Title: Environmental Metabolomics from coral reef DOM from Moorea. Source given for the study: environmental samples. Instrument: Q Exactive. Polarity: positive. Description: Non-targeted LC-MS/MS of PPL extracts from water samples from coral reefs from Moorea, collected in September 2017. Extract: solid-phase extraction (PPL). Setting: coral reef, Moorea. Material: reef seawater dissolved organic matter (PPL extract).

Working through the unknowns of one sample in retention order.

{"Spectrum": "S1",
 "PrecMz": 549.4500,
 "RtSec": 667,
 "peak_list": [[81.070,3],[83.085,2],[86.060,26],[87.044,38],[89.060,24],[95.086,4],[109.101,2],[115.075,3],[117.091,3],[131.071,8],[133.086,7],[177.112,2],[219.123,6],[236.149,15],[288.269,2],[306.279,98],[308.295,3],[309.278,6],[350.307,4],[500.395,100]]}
Low-mass fragments fit 131.071 C6H11O3+, 89.060 C4H9O2+, 87.044 C4H7O2+, 86.060 C4H8NO+. Commonly read as 89.060 (polyethylene glycol unit), though other structures fit. No confident formula. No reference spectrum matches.

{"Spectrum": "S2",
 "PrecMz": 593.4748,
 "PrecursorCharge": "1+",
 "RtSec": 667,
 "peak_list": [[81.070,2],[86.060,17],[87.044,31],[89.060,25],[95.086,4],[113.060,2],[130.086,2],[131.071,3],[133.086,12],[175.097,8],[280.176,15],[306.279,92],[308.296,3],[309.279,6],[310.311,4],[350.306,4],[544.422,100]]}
Low-mass fragments fit 89.060 C4H9O2+, 87.044 C4H7O2+, 86.060 C4H8NO+. Commonly read as 89.060 (polyethylene glycol unit), though other structures fit. Tentative formulas, best first: C31H65N2O8+, score 0.41. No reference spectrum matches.

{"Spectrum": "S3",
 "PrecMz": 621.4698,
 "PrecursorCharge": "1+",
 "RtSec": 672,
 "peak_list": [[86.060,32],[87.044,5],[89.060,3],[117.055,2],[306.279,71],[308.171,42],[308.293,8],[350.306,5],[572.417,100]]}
Low-mass fragments fit 87.044 C4H7O2+, 86.060 C4H8NO+. No confident formula. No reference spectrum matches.

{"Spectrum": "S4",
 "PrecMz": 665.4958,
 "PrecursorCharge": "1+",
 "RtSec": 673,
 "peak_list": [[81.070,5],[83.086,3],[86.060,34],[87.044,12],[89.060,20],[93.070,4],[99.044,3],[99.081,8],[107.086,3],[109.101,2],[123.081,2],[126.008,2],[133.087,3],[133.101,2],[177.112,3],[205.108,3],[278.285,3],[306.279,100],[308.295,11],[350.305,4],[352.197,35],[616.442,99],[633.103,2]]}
Low-mass fragments fit 99.081 C6H11O+, 89.060 C4H9O2+, 87.044 C4H7O2+, 86.060 C4H8NO+. Commonly read as 89.060 (polyethylene glycol unit), though other structures fit. Tentative formulas, best first: C34H69N2O10+, score 0.23. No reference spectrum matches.

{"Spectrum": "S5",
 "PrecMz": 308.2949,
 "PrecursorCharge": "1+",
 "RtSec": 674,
 "peak_list": [[79.054,10,"C6H7+"],[81.070,82,"C6H9+"],[83.086,46,"C6H11+"],[91.054,12,"C7H7+"],[93.070,21,"C7H9+"],[95.086,100,"C7H11+"],[97.065,12,"C6H9O+"],[97.101,36,"C7H13+"],[100.076,15,"C5H10NO+"],[105.070,12,"C8H9+"],[107.086,21,"C8H11+"],[109.101,60,"C8H13+"],[111.081,16,"C7H11O+"],[111.117,15,"C8H15+"],[114.091,13,"C6H12NO+"],[119.086,20,"C9H11+"],[121.101,30,"C9H13+"],[123.117,32,"C9H15+"],[125.096,10,"C8H13O+"],[128.107,11,"C7H14NO+"],[133.101,26],[135.117,21,"C10H15+"],[137.133,17,"C10H17+"],[147.117,27,"C11H15+"],[149.133,11,"C11H17+"],[151.112,9,"C10H15O+"],[151.148,8,"C11H19+"],[161.133,16,"C12H17+"],[163.149,8,"C12H19+"],[175.149,15],[177.164,10,"C13H21+"],[191.180,9,"C14H23+"],[207.211,9,"C15H27+"],[273.258,46,"C20H33+"],[291.268,66,"C20H35O+"],[308.294,39,"precursor"]]}
A weak lead: FA 20:2 amide, C20H37NO, [M+H]+.

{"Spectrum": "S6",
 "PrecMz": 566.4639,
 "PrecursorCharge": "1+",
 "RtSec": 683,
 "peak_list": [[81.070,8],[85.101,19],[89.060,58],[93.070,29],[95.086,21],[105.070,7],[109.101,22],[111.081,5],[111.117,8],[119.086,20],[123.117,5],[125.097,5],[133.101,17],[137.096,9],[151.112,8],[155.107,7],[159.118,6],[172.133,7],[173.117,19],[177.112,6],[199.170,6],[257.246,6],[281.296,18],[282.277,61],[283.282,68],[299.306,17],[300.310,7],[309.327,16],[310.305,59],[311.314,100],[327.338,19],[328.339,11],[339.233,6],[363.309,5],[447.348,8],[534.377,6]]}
Ion formula probably C30H64NO8+. This spectrum alone may not be enough to confirm it.

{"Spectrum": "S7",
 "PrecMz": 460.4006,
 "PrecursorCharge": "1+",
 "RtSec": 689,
 "peak_list": [[81.070,11,"C6H9+"],[83.085,3],[89.060,8],[91.054,6,"C7H7+"],[93.070,100,"C7H9+"],[95.086,12,"C7H11+"],[99.045,3],[105.070,8,"C8H9+"],[107.086,17,"C8H11+"],[109.101,8,"C8H13+"],[119.086,7,"C9H11+"],[121.101,2],[123.117,12,"C9H15+"],[133.101,95],[135.117,3],[137.096,3],[151.112,63,"C10H15O+"],[161.133,2],[169.122,8,"C10H17O2+"],[281.250,2],[299.061,5],[447.346,7]]}
C26H54NO5+; most likely C26H50O5 as [M+NH4]+. No structure assigned.

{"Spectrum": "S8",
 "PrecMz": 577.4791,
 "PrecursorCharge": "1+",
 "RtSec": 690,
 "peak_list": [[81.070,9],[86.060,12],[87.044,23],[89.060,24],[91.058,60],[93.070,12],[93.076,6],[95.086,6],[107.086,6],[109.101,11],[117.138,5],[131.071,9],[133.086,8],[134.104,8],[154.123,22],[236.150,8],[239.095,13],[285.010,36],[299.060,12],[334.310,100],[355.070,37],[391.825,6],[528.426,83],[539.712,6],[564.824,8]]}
Low-mass fragments fit 154.123 C9H16NO+, 109.101 C8H13+, 107.086 C8H11+, 95.086 C7H11+, 93.070 C7H9+, 89.060 C4H9O2+, 87.044 C4H7O2+, 86.060 C4H8NO+, 81.070 C6H9+. Commonly read as 89.060 (polyethylene glycol unit), though other structures fit. No confident formula. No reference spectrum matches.

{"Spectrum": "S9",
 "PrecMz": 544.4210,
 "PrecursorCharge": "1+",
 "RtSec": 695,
 "peak_list": [[81.070,11,"C6H9+"],[83.086,8,"C6H11+"],[85.065,7,"C5H9O+"],[86.038,5],[86.060,25],[87.044,59,"C4H7O2+"],[89.060,54],[91.055,7,"C7H7+"],[93.070,16,"C7H9+"],[95.086,32,"C7H11+"],[97.101,9,"C7H13+"],[101.060,7,"C5H9O2+"],[107.086,14,"C8H11+"],[109.101,14,"C8H13+"],[111.117,13,"C8H15+"],[119.086,12,"C9H11+"],[125.984,6],[133.086,15],[133.101,37],[135.118,11,"C10H15+"],[137.096,7,"C9H13O+"],[151.112,11,"C10H15O+"],[161.133,7,"C12H17+"],[199.171,6],[210.185,6,"C13H24NO+"],[211.824,6],[214.869,7],[244.147,12,"C16H20O2+•"],[270.241,7],[280.177,13],[306.279,100,"C20H36NO+"],[447.353,8],[521.820,8],[544.421,78,"precursor"]]}
Ion formula probably C30H58NO7+. This spectrum alone may not be enough to confirm it.

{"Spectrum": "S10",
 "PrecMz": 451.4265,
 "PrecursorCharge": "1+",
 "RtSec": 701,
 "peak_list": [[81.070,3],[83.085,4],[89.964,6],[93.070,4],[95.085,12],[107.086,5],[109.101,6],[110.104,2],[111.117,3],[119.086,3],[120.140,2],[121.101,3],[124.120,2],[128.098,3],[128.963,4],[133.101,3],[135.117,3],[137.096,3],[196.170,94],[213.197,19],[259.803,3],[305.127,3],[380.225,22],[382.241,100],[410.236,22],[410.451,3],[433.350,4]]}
Low-mass fragments fit 109.101 C8H13+, 95.085 C7H11+. No confident formula. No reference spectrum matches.

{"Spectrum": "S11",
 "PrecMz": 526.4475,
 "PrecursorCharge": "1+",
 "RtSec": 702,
 "peak_list": [[81.070,20,"C6H9+"],[83.086,24,"C6H11+"],[89.060,10],[91.054,4],[93.070,11,"C7H9+"],[95.086,42,"C7H11+"],[97.065,6,"C6H9O+"],[97.101,14,"C7H13+"],[105.070,8,"C8H9+"],[107.085,7,"C8H11+"],[109.101,30,"C8H13+"],[111.081,7,"C7H11O+"],[111.117,12,"C8H15+"],[119.086,9,"C9H11+"],[121.101,7,"C9H13+"],[123.117,11,"C9H15+"],[133.101,17],[135.117,4],[137.096,3],[147.117,9,"C11H15+"],[149.133,4],[151.112,7,"C10H15O+"],[151.148,6,"C11H19+"],[154.123,10,"C9H16NO+"],[171.149,10],[175.148,56,"C13H19+"],[193.159,35,"C13H21O+"],[210.186,7,"C13H24NO+"],[211.170,19,"C13H23O2+"],[227.201,38,"C14H27O2+"],[228.196,100,"C13H26NO2+"],[229.181,8,"C13H25O3+"],[245.154,3],[245.227,6,"C18H29+"],[281.248,10,"C18H33O2+"],[447.346,7]]}
Ion formula probably C31H60NO5+. This scan alone may not settle the call.

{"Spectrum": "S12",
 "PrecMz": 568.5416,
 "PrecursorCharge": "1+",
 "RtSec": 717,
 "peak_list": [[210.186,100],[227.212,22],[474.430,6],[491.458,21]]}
Tentative formulas, best first: C34H70N3O3+, score 0.55. If right, neutral C34H69N3O3, [M+H]+. Under C34H70N3O3+: main product ions: 491.458 C31H59N2O2+, 227.212 C13H27N2O+, 210.186 C13H24NO+. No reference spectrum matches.

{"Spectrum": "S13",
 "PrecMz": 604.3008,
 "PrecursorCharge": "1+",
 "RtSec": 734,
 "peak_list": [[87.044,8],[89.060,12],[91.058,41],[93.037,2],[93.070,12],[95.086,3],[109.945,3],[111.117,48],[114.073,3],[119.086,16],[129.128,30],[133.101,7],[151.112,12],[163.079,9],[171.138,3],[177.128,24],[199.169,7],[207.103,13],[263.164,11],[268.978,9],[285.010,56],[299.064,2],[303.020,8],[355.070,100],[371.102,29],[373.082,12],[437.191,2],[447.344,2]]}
Low-mass fragments fit 151.112 C10H15O+, 129.128 C8H17O+, 119.086 C9H11+, 111.117 C8H15+, 93.070 C7H9+, 89.060 C4H9O2+, 87.044 C4H7O2+. No confident formula. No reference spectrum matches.
